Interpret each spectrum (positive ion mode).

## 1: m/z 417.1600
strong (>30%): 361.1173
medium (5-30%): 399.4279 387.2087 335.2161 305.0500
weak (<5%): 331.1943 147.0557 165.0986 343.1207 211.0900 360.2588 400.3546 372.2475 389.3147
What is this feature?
Ion formula C19H31O6P2+; adduct and structure open. This scan alone may not settle the call. Much of the strong signal is not assigned to this ion. Elutes at 12.9 min.

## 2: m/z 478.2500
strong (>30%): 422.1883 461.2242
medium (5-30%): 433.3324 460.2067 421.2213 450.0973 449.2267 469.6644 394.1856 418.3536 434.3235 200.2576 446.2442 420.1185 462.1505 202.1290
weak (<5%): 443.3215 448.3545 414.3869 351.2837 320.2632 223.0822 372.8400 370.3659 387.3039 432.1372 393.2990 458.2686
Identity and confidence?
Precursor loses NH3 to 461.2242, C4H8 to 422.1883. Candidate ion formulas, none certain: C31H32N3O2+ 0.33. Elutes at 13.0 min.

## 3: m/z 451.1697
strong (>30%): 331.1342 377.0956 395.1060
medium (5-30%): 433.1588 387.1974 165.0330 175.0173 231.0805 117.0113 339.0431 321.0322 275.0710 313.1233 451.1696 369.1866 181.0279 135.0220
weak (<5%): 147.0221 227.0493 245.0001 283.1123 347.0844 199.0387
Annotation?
Precursor loses H2O to 433.1588, C4H8 to 395.1060. Candidate ion formulas, none certain: C26H28O5P+ 0.15. Elutes at 13.1 min.

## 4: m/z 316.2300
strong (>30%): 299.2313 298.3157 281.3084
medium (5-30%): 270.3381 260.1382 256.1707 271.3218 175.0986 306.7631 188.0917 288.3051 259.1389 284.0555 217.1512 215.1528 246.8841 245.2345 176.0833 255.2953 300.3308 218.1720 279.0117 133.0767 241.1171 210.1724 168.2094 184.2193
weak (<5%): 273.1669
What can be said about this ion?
Ion formula probably C20H30NO2+. Much of the strong signal is not assigned to this ion. Elutes at 14.3 min.

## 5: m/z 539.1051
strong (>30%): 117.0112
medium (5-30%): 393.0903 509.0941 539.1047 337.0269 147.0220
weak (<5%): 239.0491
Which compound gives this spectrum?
Precursor loses CH2O to 509.0941. Candidate ion formulas, none certain: C16H28O18P+ 0.16. Elutes at 14.6 min.

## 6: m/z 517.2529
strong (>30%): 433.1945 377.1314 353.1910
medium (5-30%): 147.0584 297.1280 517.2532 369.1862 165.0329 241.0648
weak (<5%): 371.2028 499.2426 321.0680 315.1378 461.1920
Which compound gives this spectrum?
Candidate ion formulas, none certain: C25H43O7P2+ 0.65. The first would be C25H42O7P2 as [M+H]+. If C25H43O7P2+: fragments: 433.1945 C20H35O6P2+, 377.1314 C16H27O6P2+, 353.1910 C19H30O4P+, 297.1280 C15H22O4P+, 241.0648 C11H14O4P+, 165.0329 C5H10O4P+. Elutes at 15.1 min.

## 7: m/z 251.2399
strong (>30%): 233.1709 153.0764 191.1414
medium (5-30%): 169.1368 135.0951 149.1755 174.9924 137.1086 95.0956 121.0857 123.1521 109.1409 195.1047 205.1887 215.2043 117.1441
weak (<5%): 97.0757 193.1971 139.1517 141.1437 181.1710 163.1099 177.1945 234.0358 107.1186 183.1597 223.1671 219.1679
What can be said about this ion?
Ion formula C17H31O+; adduct and structure open. This scan alone may not settle the call. Much of the strong signal is not assigned to this ion. Elutes at 15.9 min.

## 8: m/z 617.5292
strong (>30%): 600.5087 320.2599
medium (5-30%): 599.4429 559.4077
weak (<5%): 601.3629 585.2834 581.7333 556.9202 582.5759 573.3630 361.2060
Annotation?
Ion formula probably C38H69N2O4+. Confidence 0.70. Elutes at 16.1 min.
Peak assignments: 320.2599 C20H34NO2+ | 600.5087 C38H66NO4+

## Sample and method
Organism or sample type: Mus musculus
Instrument: LTQ Orbitrap Velos
Preparation in this study: Lipid extraction from about 2x10^5 dendritic cells; LC-MS in positive ion mode on an LTQ Orbitrap Velos.
Treatment: untreated
Time: 0 h
Method: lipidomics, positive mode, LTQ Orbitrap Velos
Material: dendritic cells
Project: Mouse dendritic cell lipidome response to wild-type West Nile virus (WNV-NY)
